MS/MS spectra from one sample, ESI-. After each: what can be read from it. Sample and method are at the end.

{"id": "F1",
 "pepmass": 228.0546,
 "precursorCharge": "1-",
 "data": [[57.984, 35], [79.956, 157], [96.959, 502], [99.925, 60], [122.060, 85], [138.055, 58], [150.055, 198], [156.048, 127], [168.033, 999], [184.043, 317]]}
Neutral losses: C2H4O2 to 168.033. Fragment formulas: 168.033 C4H10NO4S-, 96.959 HO4S-. C6H14NO6S-; most likely C4H11NO4S as [M+CH3COO]-. No structure assigned. Class: Organic sulfuric acids and derivatives. Elutes at 1.5 min. Collision energy 57.
Candidates for C4H11NO4S [M+CH3COO]-, with the chance of each: [2-(dimethylamino)ethoxy]sulfonic acid, CN(C)CCOS(=O)(=O)O, p=10%; (2-amino-2-methylpropyl) hydrogen sulfate, CC(C)(N)COS(=O)(=O)O, p=4%; 2-(ethylamino)ethyl hydrogen sulfate, CCNCCOS(=O)(=O)O, p=3%; other, p=83%

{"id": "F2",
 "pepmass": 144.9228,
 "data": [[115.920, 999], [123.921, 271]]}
Reads as inorganic or metal-containing ion. The spectrum may be mixed. Elutes at 1.5 min. Collision energy 57.

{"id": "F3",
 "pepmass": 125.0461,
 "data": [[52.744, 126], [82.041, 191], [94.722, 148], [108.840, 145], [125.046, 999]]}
Neutral losses: HNCO to 82.041. Composition C4H5N4O-; not identified further. A better scan would help confirm this. Elutes at 1.4 min. Collision energy 57.

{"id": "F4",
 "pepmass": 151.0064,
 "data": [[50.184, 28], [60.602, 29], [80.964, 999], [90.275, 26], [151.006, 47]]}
C4H7O4S-; most likely C4H8O4S as [M-H]-. No structure assigned. A better scan would help confirm this. Elutes at 1.5 min. Collision energy 57.
Candidates for C4H8O4S [M-H]-, with the chance of each: C=C(CO)CS(=O)(=O)O (in silico), p=8%; 3-oxobutane-1-sulfonic acid, CC(=O)CCS(=O)(=O)O, p=7%; other, p=85%

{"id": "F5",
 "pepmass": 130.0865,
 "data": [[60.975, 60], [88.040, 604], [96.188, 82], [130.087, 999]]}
Neutral losses: C3H6 to 88.040. C6H12NO2-; most likely C6H13NO2 as [M-H]-. No structure assigned. A better scan would help confirm this. Elutes at 1.5 min. Collision energy 57.
Candidates for C6H13NO2 [M-H]-, with the chance of each: 2-[methyl(propan-2-yl)amino]acetic acid, CC(C)N(C)CC(=O)O, p=10%; other, p=90%

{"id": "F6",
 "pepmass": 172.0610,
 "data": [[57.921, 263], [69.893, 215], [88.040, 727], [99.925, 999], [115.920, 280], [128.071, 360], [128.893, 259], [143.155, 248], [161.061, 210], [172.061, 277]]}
Neutral losses: CO2 to 128.071. Tentative composition C7H10NO4-. Some main peaks are unassigned, so the spectrum may be mixed. Elutes at 1.5 min. Collision energy 57.

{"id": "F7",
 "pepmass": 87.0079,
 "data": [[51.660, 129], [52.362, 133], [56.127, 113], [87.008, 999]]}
Composition C3H3O3-; not identified further. Possibly formed in the source. Elutes at 1.5 min. Collision energy 57.

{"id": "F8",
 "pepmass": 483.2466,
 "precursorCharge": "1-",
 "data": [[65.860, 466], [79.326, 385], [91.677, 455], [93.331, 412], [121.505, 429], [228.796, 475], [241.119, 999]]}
Composition C22H35N4O8-; not identified further. Another ion of the same compound would help confirm this. Some main peaks are unassigned, so the spectrum may be mixed. Elutes at 1.5 min. Collision energy 57.

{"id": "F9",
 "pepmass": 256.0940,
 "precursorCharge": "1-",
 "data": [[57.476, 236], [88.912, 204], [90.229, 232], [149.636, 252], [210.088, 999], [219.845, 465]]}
Neutral losses: CH2O2 to 210.088. Tentative composition C10H14N3O5-. Some main peaks are unassigned, so the spectrum may be mixed. Elutes at 1.5 min. Collision energy 57.

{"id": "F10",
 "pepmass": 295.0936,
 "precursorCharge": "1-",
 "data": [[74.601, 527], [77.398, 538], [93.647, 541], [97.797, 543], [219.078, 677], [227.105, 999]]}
Composition C13H15N2O6-; not identified further. A better scan would help confirm this. Some main peaks are unassigned, so the spectrum may be mixed. Elutes at 1.4 min. Collision energy 57.

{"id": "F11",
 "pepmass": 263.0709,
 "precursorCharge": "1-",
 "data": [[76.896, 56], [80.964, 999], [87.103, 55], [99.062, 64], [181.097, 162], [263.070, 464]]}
C9H15N2O5S-; most likely C9H16N2O5S as [M-H]-. No structure assigned. A better scan would help confirm this. Elutes at 1.5 min. Collision energy 57.

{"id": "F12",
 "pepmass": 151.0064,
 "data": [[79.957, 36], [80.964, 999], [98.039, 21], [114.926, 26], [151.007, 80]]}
C4H7O4S-; most likely C4H8O4S as [M-H]-. No structure assigned. Elutes at 1.6 min. Collision energy 57.
Candidates for C4H8O4S [M-H]-, with the chance of each: 3-oxobutane-1-sulfonic acid, CC(=O)CCS(=O)(=O)O, p=9%; C=C(CO)CS(=O)(=O)O (in silico), p=7%; other, p=84%

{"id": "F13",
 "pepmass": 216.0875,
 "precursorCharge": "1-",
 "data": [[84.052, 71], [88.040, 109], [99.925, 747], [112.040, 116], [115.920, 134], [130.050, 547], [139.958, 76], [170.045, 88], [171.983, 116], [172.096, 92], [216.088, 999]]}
Neutral losses: CO2 to 172.096, C2H6O to 170.045. Peaks explained: 172.096 C8H14NO3-, 170.045 C7H8NO4-, 130.050 C5H8NO3-, 112.040 C5H6NO2-, 88.040 C3H6NO2-. Tentative composition C9H14NO5-. Elutes at 1.4 min. Collision energy 57.

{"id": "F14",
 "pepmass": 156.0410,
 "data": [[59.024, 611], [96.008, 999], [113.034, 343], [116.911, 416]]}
Neutral losses: HNCO to 113.034. Tentative composition C5H6N3O3-. The spectrum may be mixed. Elutes at 1.4 min. Collision energy 57.

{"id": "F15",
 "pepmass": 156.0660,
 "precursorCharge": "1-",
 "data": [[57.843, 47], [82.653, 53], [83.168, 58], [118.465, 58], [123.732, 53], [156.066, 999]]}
Tentative composition C7H10NO3-. A better scan would help confirm this. Elutes at 1.6 min. Collision energy 57.

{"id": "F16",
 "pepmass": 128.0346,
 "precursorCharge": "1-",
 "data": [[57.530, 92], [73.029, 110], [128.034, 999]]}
Tentative composition C5H6NO3-. A better scan would help confirm this. Elutes at 1.5 min. Collision energy 57.

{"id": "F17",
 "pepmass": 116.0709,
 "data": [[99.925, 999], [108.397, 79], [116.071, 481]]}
Composition C5H10NO2-; not identified further. A better scan would help confirm this. The spectrum may be mixed. Elutes at 1.5 min. Collision energy 57.

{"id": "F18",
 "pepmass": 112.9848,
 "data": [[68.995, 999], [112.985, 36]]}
Neutral losses: CO2 to 68.995. [M-H]- of C2HF3O2, probably Trifluoroacetic acid, O=C(O)C(F)(F)F. A better scan would help confirm this. Elutes at 1.5 min. Collision energy 57.
Candidates for C2HF3O2 [M-H]-, with the chance of each: Trifluoroacetic acid, O=C(O)C(F)(F)F, p=77%; other, p=23%

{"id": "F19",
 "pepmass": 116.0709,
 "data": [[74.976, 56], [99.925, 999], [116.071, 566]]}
Composition C5H10NO2-; not identified further. A better scan would help confirm this. The spectrum may be mixed. Elutes at 1.5 min. Collision energy 57.

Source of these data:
Instrument: Thermo Q Exactive HF hybrid Orbitrap
Run details: run type: pooled QC; material: Media; factor: Pool; sample source: bacterial growth media
Study: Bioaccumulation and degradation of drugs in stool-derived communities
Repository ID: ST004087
